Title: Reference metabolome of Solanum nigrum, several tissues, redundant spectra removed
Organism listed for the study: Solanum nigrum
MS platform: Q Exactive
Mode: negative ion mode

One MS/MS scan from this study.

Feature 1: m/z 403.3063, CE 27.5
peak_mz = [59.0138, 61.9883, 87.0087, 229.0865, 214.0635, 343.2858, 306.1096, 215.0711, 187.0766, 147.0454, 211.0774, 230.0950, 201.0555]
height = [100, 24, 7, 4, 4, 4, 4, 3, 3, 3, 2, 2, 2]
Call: Ranked ion formulas (unconfirmed): C22H43O6- (66% of fragment height). If C22H43O6-: assigned ions: 87.0087 C3H3O3-, 59.0138 C2H3O2-.
